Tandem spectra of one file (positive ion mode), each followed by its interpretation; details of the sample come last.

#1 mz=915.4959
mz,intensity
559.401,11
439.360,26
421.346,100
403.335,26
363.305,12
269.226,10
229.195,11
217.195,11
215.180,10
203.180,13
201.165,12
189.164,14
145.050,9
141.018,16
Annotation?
C46H75O18+; most likely C46H74O18 as [M+H]+. No structure assigned. Elutes at 6.1 min.
Fragment ions: 559.401 C34H55O6+; 421.346 C30H45O+; 403.335 C30H43+; 363.305 C27H39+; 269.226 C20H29+; 229.195 C17H25+; 217.195 C16H25+; 215.180 C16H23+; 203.180 C15H23+; 201.165 C15H21+; 189.164 C14H21+; 145.050 C6H9O4+; 141.018 C6H5O4+

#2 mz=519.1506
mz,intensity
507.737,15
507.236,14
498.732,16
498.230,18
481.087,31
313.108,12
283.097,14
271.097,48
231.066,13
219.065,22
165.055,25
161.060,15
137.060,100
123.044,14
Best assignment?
[M+H]+ of C25H26O12; probably 6'-Malonyl-3-Glu Medicarpin (NMR), COc1ccc2c(c1)OC1c3ccc(OC4OC(COC(=O)CC(=O)O)C(O)C(O)C4O)cc3OCC21 or a near isomer. Class: Isoflavonoids. This scan alone may not settle the call. Elutes at 6.1 min.
Structure candidates for C25H26O12 [M+H]+, most likely first: 6'-Malonyl-3-Glu Medicarpin (NMR), COc1ccc2c(c1)OC1c3ccc(OC4OC(COC(=O)CC(=O)O)C(O)C(O)C4O)cc3OCC21: 24%; not listed: 76%
Fragment ions: 313.108 C18H17O5+; 283.097 C17H15O4+; 271.097 C16H15O4+; 231.066 C13H11O4+; 219.065 C12H11O4+; 165.055 C9H9O3+; 161.060 C10H9O2+; 137.060 C8H9O2+; 123.044 C7H7O2+

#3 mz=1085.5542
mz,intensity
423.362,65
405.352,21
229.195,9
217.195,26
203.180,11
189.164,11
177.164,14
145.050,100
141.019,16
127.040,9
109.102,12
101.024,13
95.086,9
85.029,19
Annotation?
Tentatively CC1=C(O)C(=O)CC(OC2CC(C)(C)CC3C4=CCC5C6(C)CCC(OC7OC(C(=O)O)C(O)C(O)C7OC7OC(CO)C(O)C(O)C7OC7OC(CO)C(O)C(O)C7O)C(C)(CO)C6CCC5(C)C4(C)CCC23C)O1 or a related isomer (C54H84O22, [M+H]+). Elutes at 6.1 min.
Fragment ions: 423.362 C30H47O+; 405.352 C30H45+; 229.195 C17H25+; 217.195 C16H25+; 203.180 C15H23+; 189.164 C14H21+; 177.164 C13H21+; 145.050 C6H9O4+; 141.019 C6H5O4+; 127.040 C6H7O3+; 109.102 C8H13+; 101.024 C4H5O3+; 95.086 C7H11+; 85.029 C4H5O2+

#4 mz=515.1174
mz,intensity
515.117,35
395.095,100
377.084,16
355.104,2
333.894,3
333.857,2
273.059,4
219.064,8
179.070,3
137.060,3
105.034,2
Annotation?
Tentative composition C23H24NaO12+. Elutes at 6.2 min.
Structure candidates for C23H24O12 [M+Na]+, most likely first: O=C1OC2C=C(COC(=O)c3ccc(O)cc3)C3C(OC4OC(CO)C(O)C(O)C4O)OC=C1C23: 12%; not listed: 88%
Fragment ions: 515.117 C23H24NaO12+ precursor; 395.095 C16H20NaO10+; 377.084 C16H18NaO9+; 219.064 C10H12NaO4+

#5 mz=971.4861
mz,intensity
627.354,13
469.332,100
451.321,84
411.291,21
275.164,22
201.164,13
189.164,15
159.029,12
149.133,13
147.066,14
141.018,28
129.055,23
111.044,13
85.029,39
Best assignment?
Tentatively CC1OC(OC2C(OC3C(OC4CCC5(C)C(CCC6(C)C5CC=C5C7CC(C)(C(=O)O)CC(=O)C7(C)CCC56C)C4(C)CO)OC(C(=O)O)C(O)C3O)OC(CO)C(O)C2O)C(O)C(O)C1O or a related isomer (C48H74O20, [M+H]+). Elutes at 6.2 min.
Fragment ions: 627.354 C36H51O9+; 469.332 C30H45O4+; 451.321 C30H43O3+; 411.291 C27H39O3+; 275.164 C17H23O3+; 201.164 C15H21+; 189.164 C14H21+; 159.029 C6H7O5+; 149.133 C11H17+; 147.066 C6H11O4+; 141.018 C6H5O4+; 129.055 C6H9O3+; 111.044 C6H7O2+; 85.029 C4H5O2+

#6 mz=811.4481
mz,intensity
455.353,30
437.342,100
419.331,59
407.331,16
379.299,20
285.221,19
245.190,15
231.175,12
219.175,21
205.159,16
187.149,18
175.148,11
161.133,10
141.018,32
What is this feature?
C42H67O15+; most likely C42H66O15 as [M+H]+. No structure assigned. Elutes at 6.3 min.
Structure candidates for C42H66O15 [M+H]+, most likely first: Azukisaponin III, CC1(C(=O)O)CCC2(C)CCC3(C)C(=CCC4C5(C)CCC(OC6OC(C(=O)O)C(O)C(O)C6OC6OC(CO)C(O)C(O)C6O)C(C)(CO)C5CCC43C)C2C1: 12%; not listed: 88%
Fragment ions: 455.353 C30H47O3+; 437.342 C30H45O2+; 419.331 C30H43O+; 407.331 C29H43O+; 379.299 C27H39O+; 285.221 C20H29O+; 245.190 C17H25O+; 231.175 C16H23O+; 219.175 C15H23O+; 205.159 C14H21O+; 187.149 C14H19+; 175.148 C13H19+; 161.133 C12H17+; 141.018 C6H5O4+

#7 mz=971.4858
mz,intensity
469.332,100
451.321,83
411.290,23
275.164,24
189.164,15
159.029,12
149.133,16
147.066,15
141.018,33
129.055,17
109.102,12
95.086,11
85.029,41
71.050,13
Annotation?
Tentatively CC1OC(OC2C(OC3C(OC4CCC5(C)C(CCC6(C)C5CC=C5C7CC(C)(C(=O)O)CC(=O)C7(C)CCC56C)C4(C)CO)OC(C(=O)O)C(O)C3O)OC(CO)C(O)C2O)C(O)C(O)C1O or a related isomer (C48H74O20, [M+H]+). Elutes at 6.3 min.
Fragment ions: 469.332 C30H45O4+; 451.321 C30H43O3+; 411.290 C27H39O3+; 275.164 C17H23O3+; 189.164 C14H21+; 159.029 C6H7O5+; 149.133 C11H17+; 147.066 C6H11O4+; 141.018 C6H5O4+; 129.055 C6H9O3+; 109.102 C8H13+; 95.086 C7H11+; 85.029 C4H5O2+; 71.050 C4H7O+

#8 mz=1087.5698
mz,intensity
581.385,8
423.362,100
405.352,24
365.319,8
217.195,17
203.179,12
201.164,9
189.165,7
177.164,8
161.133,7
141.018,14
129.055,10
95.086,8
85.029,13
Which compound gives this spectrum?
C54H87O22+; most likely C54H88O23 as [M+H-H2O]+. No structure assigned. Elutes at 6.3 min.
Structure candidates for C54H88O23 [M+H-H2O]+, most likely first: Primulic acid, CC1OC(OC2C(OC3CCC4(C)C(CCC5(C)C4CC=C4C6CC(C)(C)CCC6(CO)C(O)CC45C)C3(C)C)OC(C(=O)O)C(OC3OC(COC4OC(CO)C(O)C(O)C4O)C(O)C(O)C3O)C2O)C(O)C(O)C1O: 20%; not listed: 80%
Fragment ions: 423.362 C30H47O+; 405.352 C30H45+; 365.319 C27H41+; 217.195 C16H25+; 203.179 C15H23+; 201.164 C15H21+; 189.165 C14H21+; 177.164 C13H21+; 161.133 C12H17+; 141.018 C6H5O4+; 129.055 C6H9O3+; 95.086 C7H11+; 85.029 C4H5O2+

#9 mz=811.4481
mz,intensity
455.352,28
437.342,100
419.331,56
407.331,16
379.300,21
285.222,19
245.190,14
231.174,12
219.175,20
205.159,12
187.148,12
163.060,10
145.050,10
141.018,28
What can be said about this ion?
C42H67O15+; most likely C42H66O15 as [M+H]+. No structure assigned. Elutes at 6.3 min.
Fragment ions: 455.352 C30H47O3+; 437.342 C30H45O2+; 419.331 C30H43O+; 407.331 C29H43O+; 379.300 C27H39O+; 285.222 C20H29O+; 245.190 C17H25O+; 231.174 C16H23O+; 219.175 C15H23O+; 205.159 C14H21O+; 187.148 C14H19+; 163.060 C6H11O5+; 145.050 C6H9O4+; 141.018 C6H5O4+

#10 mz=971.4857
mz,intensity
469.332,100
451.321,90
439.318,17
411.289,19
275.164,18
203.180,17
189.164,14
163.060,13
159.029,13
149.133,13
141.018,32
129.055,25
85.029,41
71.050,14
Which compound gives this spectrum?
Tentatively CC1OC(OC2C(OC3C(OC4CCC5(C)C(CCC6(C)C5CC=C5C7CC(C)(C(=O)O)CC(=O)C7(C)CCC56C)C4(C)CO)OC(C(=O)O)C(O)C3O)OC(CO)C(O)C2O)C(O)C(O)C1O or a related isomer (C48H74O20, [M+H]+). Elutes at 6.3 min.
Fragment ions: 469.332 C30H45O4+; 451.321 C30H43O3+; 411.289 C27H39O3+; 275.164 C17H23O3+; 203.180 C15H23+; 189.164 C14H21+; 163.060 C6H11O5+; 159.029 C6H7O5+; 149.133 C11H17+; 141.018 C6H5O4+; 129.055 C6H9O3+; 85.029 C4H5O2+; 71.050 C4H7O+

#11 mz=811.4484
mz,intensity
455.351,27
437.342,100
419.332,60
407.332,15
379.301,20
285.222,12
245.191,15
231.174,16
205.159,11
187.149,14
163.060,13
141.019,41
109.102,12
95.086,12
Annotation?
C42H67O15+; most likely C42H66O15 as [M+H]+. No structure assigned. Elutes at 6.3 min.
Structure candidates for C42H66O15 [M+H]+, most likely first: Azukisaponin III, CC1(C(=O)O)CCC2(C)CCC3(C)C(=CCC4C5(C)CCC(OC6OC(C(=O)O)C(O)C(O)C6OC6OC(CO)C(O)C(O)C6O)C(C)(CO)C5CCC43C)C2C1: 12%; not listed: 88%
Fragment ions: 455.351 C30H47O3+; 437.342 C30H45O2+; 419.332 C30H43O+; 407.332 C29H43O+; 379.301 C27H39O+; 285.222 C20H29O+; 245.191 C17H25O+; 231.174 C16H23O+; 205.159 C14H21O+; 163.060 C6H11O5+; 141.019 C6H5O4+; 109.102 C8H13+; 95.086 C7H11+

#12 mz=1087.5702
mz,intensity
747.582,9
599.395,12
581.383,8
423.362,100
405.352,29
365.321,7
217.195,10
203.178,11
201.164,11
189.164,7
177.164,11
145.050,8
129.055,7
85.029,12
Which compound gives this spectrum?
C54H87O22+; most likely C54H88O23 as [M+H-H2O]+. No structure assigned. Elutes at 6.3 min.
Structure candidates for C54H88O23 [M+H-H2O]+, most likely first: Primulic acid, CC1OC(OC2C(OC3CCC4(C)C(CCC5(C)C4CC=C4C6CC(C)(C)CCC6(CO)C(O)CC45C)C3(C)C)OC(C(=O)O)C(OC3OC(COC4OC(CO)C(O)C(O)C4O)C(O)C(O)C3O)C2O)C(O)C(O)C1O: 20%; not listed: 80%
Fragment ions: 599.395 C36H55O7+; 423.362 C30H47O+; 405.352 C30H45+; 365.321 C27H41+; 217.195 C16H25+; 201.164 C15H21+; 189.164 C14H21+; 177.164 C13H21+; 145.050 C6H9O4+; 129.055 C6H9O3+; 85.029 C4H5O2+

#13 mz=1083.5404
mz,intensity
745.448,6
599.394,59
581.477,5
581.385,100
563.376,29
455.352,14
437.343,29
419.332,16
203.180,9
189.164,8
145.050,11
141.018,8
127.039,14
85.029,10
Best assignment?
Tentative composition C54H83O22+. Elutes at 6.3 min.
Structure candidates for C54H82O22 [M+H]+, most likely first: CC1=C(O)C(=O)CC(OC2CC(C)(C)CC3C4=CCC5C6(C)CCC(OC7OC(C(=O)O)C(O)C(O)C7OC7OC(CO)C(O)C(O)C7OC7OC(C)C(O)C(O)C7O)C(C)(CO)C6CCC5(C)C4(C)CCC23C=O)O1: 14%; not listed: 86%
Fragment ions: 599.394 C36H55O7+; 455.352 C30H47O3+; 437.343 C30H45O2+; 419.332 C30H43O+; 203.180 C15H23+; 189.164 C14H21+; 145.050 C6H9O4+; 141.018 C6H5O4+; 127.039 C6H7O3+; 85.029 C4H5O2+

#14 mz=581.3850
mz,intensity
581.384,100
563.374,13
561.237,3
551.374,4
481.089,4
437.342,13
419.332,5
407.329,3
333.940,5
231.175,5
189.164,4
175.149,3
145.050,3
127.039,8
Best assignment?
Tentative composition C36H53O6+. Elutes at 6.3 min.
Fragment ions: 581.384 C36H53O6+ precursor; 563.374 C36H51O5+; 551.374 C35H51O5+; 437.342 C30H45O2+; 419.332 C30H43O+; 231.175 C16H23O+; 189.164 C14H21+; 175.149 C13H19+; 145.050 C6H9O4+; 127.039 C6H7O3+

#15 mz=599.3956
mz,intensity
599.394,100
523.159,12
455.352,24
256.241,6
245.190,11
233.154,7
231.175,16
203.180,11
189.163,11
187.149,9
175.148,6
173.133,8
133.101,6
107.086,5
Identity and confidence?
Tentative composition C36H55O7+. Elutes at 6.3 min.
Fragment ions: 599.394 C36H55O7+ precursor; 455.352 C30H47O3+; 245.190 C17H25O+; 233.154 C15H21O2+; 231.175 C16H23O+; 203.180 C15H23+; 189.163 C14H21+; 187.149 C14H19+; 175.148 C13H19+; 173.133 C13H17+; 133.101 C10H13+; 107.086 C8H11+

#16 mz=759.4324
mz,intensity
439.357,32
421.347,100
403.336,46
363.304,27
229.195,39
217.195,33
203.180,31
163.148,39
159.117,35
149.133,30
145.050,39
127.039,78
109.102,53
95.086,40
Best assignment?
Tentatively CC1(C)CCC2(C(=O)O)CCC3(C)C(=CCC4C5(C)CCC(OC6OC(C(=O)O)C(O)C(OC7OC(CO)C(O)C(O)C7O)C6O)C(C)(C)C5CCC43C)C2C1 or a related isomer (C42H66O14, [M+H-2H2O]+). Elutes at 6.3 min.
Fragment ions: 439.357 C30H47O2+; 421.347 C30H45O+; 403.336 C30H43+; 363.304 C27H39+; 229.195 C17H25+; 217.195 C16H25+; 203.180 C15H23+; 163.148 C12H19+; 159.117 C12H15+; 149.133 C11H17+; 145.050 C6H9O4+; 127.039 C6H7O3+; 109.102 C8H13+; 95.086 C7H11+

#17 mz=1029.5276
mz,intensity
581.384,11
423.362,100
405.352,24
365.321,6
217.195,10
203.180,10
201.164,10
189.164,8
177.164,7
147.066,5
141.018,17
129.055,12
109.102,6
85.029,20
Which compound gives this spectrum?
[M+H]+ of C51H80O21; probably Pisumsaponin I, CC1OC(OC2C(OC3C(OC4CCC5(C)C(CCC6(C)C5CC=C5C7CC(C)(C)CC(OC(=O)CC(=O)O)C7(C)CCC56C)C4(C)CO)OC(C(=O)O)C(O)C3O)OC(CO)C(O)C2O)C(O)C(O)C1O or a near isomer. Elutes at 6.4 min.
Structure candidates for C51H80O21 [M+H]+, most likely first: Pisumsaponin I, CC1OC(OC2C(OC3C(OC4CCC5(C)C(CCC6(C)C5CC=C5C7CC(C)(C)CC(OC(=O)CC(=O)O)C7(C)CCC56C)C4(C)CO)OC(C(=O)O)C(O)C3O)OC(CO)C(O)C2O)C(O)C(O)C1O: 8%; 3-(4'O-Malonyl)Rha(1-2)Gal(1-2)GluA-Soyasaponenol B( NMR), CC1OC(OC2C(OC3C(OC4CCC5(C)C(CCC6(C)C5CC=C5C7CC(C)(C)CC(O)C7(C)CCC56C)C4(C)CO)OC(C(=O)O)C(O)C3O)OC(CO)C(O)C2O)C(O)C(O)C1OC(=O)CC(=O)O: 6%; not listed: 86%
Fragment ions: 581.384 C36H53O6+; 423.362 C30H47O+; 405.352 C30H45+; 365.321 C27H41+; 217.195 C16H25+; 203.180 C15H23+; 201.164 C15H21+; 189.164 C14H21+; 177.164 C13H21+; 147.066 C6H11O4+; 141.018 C6H5O4+; 129.055 C6H9O3+; 109.102 C8H13+; 85.029 C4H5O2+

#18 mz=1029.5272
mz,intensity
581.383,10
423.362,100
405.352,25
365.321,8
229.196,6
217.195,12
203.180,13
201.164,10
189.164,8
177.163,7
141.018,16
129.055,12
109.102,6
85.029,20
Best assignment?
[M+H]+ of C51H80O21; probably Pisumsaponin I, CC1OC(OC2C(OC3C(OC4CCC5(C)C(CCC6(C)C5CC=C5C7CC(C)(C)CC(OC(=O)CC(=O)O)C7(C)CCC56C)C4(C)CO)OC(C(=O)O)C(O)C3O)OC(CO)C(O)C2O)C(O)C(O)C1O or a near isomer. Class: Prenol lipids. Elutes at 6.4 min.
Structure candidates for C51H80O21 [M+H]+, most likely first: Pisumsaponin I, CC1OC(OC2C(OC3C(OC4CCC5(C)C(CCC6(C)C5CC=C5C7CC(C)(C)CC(OC(=O)CC(=O)O)C7(C)CCC56C)C4(C)CO)OC(C(=O)O)C(O)C3O)OC(CO)C(O)C2O)C(O)C(O)C1O: 8%; 3-(4'O-Malonyl)Rha(1-2)Gal(1-2)GluA-Soyasaponenol B( NMR), CC1OC(OC2C(OC3C(OC4CCC5(C)C(CCC6(C)C5CC=C5C7CC(C)(C)CC(O)C7(C)CCC56C)C4(C)CO)OC(C(=O)O)C(O)C3O)OC(CO)C(O)C2O)C(O)C(O)C1OC(=O)CC(=O)O: 6%; not listed: 86%
Fragment ions: 581.383 C36H53O6+; 423.362 C30H47O+; 405.352 C30H45+; 365.321 C27H41+; 229.196 C17H25+; 217.195 C16H25+; 203.180 C15H23+; 201.164 C15H21+; 189.164 C14H21+; 177.163 C13H21+; 141.018 C6H5O4+; 129.055 C6H9O3+; 109.102 C8H13+; 85.029 C4H5O2+

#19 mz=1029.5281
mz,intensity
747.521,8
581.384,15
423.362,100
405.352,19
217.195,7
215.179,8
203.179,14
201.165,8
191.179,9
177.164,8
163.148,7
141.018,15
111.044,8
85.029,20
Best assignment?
[M+H]+ of C51H80O21; probably Pisumsaponin I, CC1OC(OC2C(OC3C(OC4CCC5(C)C(CCC6(C)C5CC=C5C7CC(C)(C)CC(OC(=O)CC(=O)O)C7(C)CCC56C)C4(C)CO)OC(C(=O)O)C(O)C3O)OC(CO)C(O)C2O)C(O)C(O)C1O or a near isomer. Elutes at 6.4 min.
Structure candidates for C51H80O21 [M+H]+, most likely first: Pisumsaponin I, CC1OC(OC2C(OC3C(OC4CCC5(C)C(CCC6(C)C5CC=C5C7CC(C)(C)CC(OC(=O)CC(=O)O)C7(C)CCC56C)C4(C)CO)OC(C(=O)O)C(O)C3O)OC(CO)C(O)C2O)C(O)C(O)C1O: 8%; 3-(4'O-Malonyl)Rha(1-2)Gal(1-2)GluA-Soyasaponenol B( NMR), CC1OC(OC2C(OC3C(OC4CCC5(C)C(CCC6(C)C5CC=C5C7CC(C)(C)CC(O)C7(C)CCC56C)C4(C)CO)OC(C(=O)O)C(O)C3O)OC(CO)C(O)C2O)C(O)C(O)C1OC(=O)CC(=O)O: 6%; not listed: 86%
Fragment ions: 747.521 C47H71O7+; 581.384 C36H53O6+; 423.362 C30H47O+; 405.352 C30H45+; 217.195 C16H25+; 215.179 C16H23+; 203.179 C15H23+; 201.165 C15H21+; 191.179 C14H23+; 177.164 C13H21+; 163.148 C12H19+; 141.018 C6H5O4+; 111.044 C6H7O2+; 85.029 C4H5O2+

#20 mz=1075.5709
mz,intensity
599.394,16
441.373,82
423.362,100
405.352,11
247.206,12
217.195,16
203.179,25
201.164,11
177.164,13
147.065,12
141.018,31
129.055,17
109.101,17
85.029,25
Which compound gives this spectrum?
[M+H]+ of C53H86O22; probably CC1OC(OC2CC(C)(C)CC3C4=CCC5C6(C)CCC(OC7OC(C(=O)O)C(O)C(O)C7OC7OC(CO)C(O)C(O)C7OC7OCC(O)C(O)C7O)C(C)(CO)C6CCC5(C)C4(C)CCC23C)C(O)C(O)C1O or a near isomer. Elutes at 6.5 min.
Fragment ions: 599.394 C36H55O7+; 441.373 C30H49O2+; 423.362 C30H47O+; 405.352 C30H45+; 247.206 C17H27O+; 217.195 C16H25+; 203.179 C15H23+; 201.164 C15H21+; 177.164 C13H21+; 147.065 C6H11O4+; 141.018 C6H5O4+; 129.055 C6H9O3+; 109.101 C8H13+; 85.029 C4H5O2+

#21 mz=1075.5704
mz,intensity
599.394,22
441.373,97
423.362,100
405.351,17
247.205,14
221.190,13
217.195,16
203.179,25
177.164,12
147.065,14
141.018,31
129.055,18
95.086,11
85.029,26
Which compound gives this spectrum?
[M+H]+ of C53H86O22; probably CC1OC(OC2CC(C)(C)CC3C4=CCC5C6(C)CCC(OC7OC(C(=O)O)C(O)C(O)C7OC7OC(CO)C(O)C(O)C7OC7OCC(O)C(O)C7O)C(C)(CO)C6CCC5(C)C4(C)CCC23C)C(O)C(O)C1O or a near isomer. Elutes at 6.5 min.
Fragment ions: 599.394 C36H55O7+; 441.373 C30H49O2+; 423.362 C30H47O+; 405.351 C30H45+; 247.205 C17H27O+; 221.190 C15H25O+; 217.195 C16H25+; 203.179 C15H23+; 177.164 C13H21+; 147.065 C6H11O4+; 141.018 C6H5O4+; 129.055 C6H9O3+; 95.086 C7H11+; 85.029 C4H5O2+

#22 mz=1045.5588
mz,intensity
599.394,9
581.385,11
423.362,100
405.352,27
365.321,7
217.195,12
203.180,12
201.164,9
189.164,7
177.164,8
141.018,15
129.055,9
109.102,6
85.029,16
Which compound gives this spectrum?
C52H85O21+; most likely C52H84O21 as [M+H]+. No structure assigned. Elutes at 6.5 min.
Fragment ions: 599.394 C36H55O7+; 581.385 C36H53O6+; 423.362 C30H47O+; 405.352 C30H45+; 365.321 C27H41+; 217.195 C16H25+; 203.180 C15H23+; 201.164 C15H21+; 189.164 C14H21+; 177.164 C13H21+; 141.018 C6H5O4+; 129.055 C6H9O3+; 109.102 C8H13+; 85.029 C4H5O2+

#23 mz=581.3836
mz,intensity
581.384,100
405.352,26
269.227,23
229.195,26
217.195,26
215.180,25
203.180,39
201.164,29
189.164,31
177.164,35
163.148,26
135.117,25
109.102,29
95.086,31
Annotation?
Tentative composition C36H53O6+. Elutes at 6.5 min.
Fragment ions: 581.384 C36H53O6+ precursor; 405.352 C30H45+; 269.227 C20H29+; 229.195 C17H25+; 217.195 C16H25+; 215.180 C16H23+; 203.180 C15H23+; 201.164 C15H21+; 189.164 C14H21+; 177.164 C13H21+; 163.148 C12H19+; 135.117 C10H15+; 109.102 C8H13+; 95.086 C7H11+

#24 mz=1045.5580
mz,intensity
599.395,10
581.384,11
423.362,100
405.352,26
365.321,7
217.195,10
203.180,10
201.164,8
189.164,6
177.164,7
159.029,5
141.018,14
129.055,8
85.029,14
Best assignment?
C52H85O21+; most likely C52H84O21 as [M+H]+. No structure assigned. Elutes at 6.5 min.
Fragment ions: 599.395 C36H55O7+; 581.384 C36H53O6+; 423.362 C30H47O+; 405.352 C30H45+; 365.321 C27H41+; 217.195 C16H25+; 203.180 C15H23+; 201.164 C15H21+; 189.164 C14H21+; 177.164 C13H21+; 159.029 C6H7O5+; 141.018 C6H5O4+; 129.055 C6H9O3+; 85.029 C4H5O2+

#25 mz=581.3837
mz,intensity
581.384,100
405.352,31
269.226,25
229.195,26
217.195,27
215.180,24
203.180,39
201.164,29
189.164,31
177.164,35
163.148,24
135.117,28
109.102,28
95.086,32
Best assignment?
Tentative composition C36H53O6+. Elutes at 6.5 min.
Fragment ions: 581.384 C36H53O6+ precursor; 405.352 C30H45+; 269.226 C20H29+; 229.195 C17H25+; 217.195 C16H25+; 215.180 C16H23+; 203.180 C15H23+; 201.164 C15H21+; 189.164 C14H21+; 177.164 C13H21+; 163.148 C12H19+; 135.117 C10H15+; 109.102 C8H13+; 95.086 C7H11+

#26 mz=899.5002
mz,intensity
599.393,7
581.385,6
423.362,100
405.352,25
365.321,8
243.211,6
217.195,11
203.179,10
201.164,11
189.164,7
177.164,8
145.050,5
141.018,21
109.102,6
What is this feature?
C46H75O17+; most likely C46H74O17 as [M+H]+. No structure assigned. Elutes at 6.5 min.
Fragment ions: 599.393 C36H55O7+; 581.385 C36H53O6+; 423.362 C30H47O+; 405.352 C30H45+; 365.321 C27H41+; 243.211 C18H27+; 217.195 C16H25+; 203.179 C15H23+; 201.164 C15H21+; 189.164 C14H21+; 177.164 C13H21+; 145.050 C6H9O4+; 141.018 C6H5O4+; 109.102 C8H13+

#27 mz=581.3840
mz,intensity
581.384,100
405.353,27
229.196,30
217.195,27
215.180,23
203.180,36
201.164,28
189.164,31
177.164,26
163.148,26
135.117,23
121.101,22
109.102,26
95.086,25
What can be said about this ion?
Tentative composition C36H53O6+. Elutes at 6.6 min.
Fragment ions: 581.384 C36H53O6+ precursor; 405.353 C30H45+; 229.196 C17H25+; 217.195 C16H25+; 215.180 C16H23+; 203.180 C15H23+; 201.164 C15H21+; 189.164 C14H21+; 177.164 C13H21+; 163.148 C12H19+; 135.117 C10H15+; 121.101 C9H13+; 109.102 C8H13+; 95.086 C7H11+

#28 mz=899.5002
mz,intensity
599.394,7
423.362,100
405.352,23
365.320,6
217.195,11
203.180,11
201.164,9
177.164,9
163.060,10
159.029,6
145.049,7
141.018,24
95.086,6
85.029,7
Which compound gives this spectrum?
C46H75O17+; most likely C46H74O17 as [M+H]+. No structure assigned. Elutes at 6.6 min.
Fragment ions: 599.394 C36H55O7+; 423.362 C30H47O+; 405.352 C30H45+; 365.320 C27H41+; 217.195 C16H25+; 203.180 C15H23+; 201.164 C15H21+; 177.164 C13H21+; 163.060 C6H11O5+; 159.029 C6H7O5+; 145.049 C6H9O4+; 141.018 C6H5O4+; 95.086 C7H11+; 85.029 C4H5O2+

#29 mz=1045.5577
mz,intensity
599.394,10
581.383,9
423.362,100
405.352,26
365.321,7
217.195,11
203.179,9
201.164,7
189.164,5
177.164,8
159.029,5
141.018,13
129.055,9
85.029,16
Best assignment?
C52H85O21+; most likely C52H84O21 as [M+H]+. No structure assigned. Elutes at 6.6 min.
Fragment ions: 599.394 C36H55O7+; 581.383 C36H53O6+; 423.362 C30H47O+; 405.352 C30H45+; 365.321 C27H41+; 217.195 C16H25+; 203.179 C15H23+; 201.164 C15H21+; 189.164 C14H21+; 177.164 C13H21+; 159.029 C6H7O5+; 141.018 C6H5O4+; 129.055 C6H9O3+; 85.029 C4H5O2+

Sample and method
Organism or sample type: Melilotus officinalis
Mass spectrometer: Orbitrap Fusion
Study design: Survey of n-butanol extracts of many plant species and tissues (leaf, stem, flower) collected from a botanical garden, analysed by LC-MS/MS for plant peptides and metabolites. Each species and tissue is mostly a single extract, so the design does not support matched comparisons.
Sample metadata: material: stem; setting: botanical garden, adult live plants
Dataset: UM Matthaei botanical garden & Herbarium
Tags: Plant peptides
MassIVE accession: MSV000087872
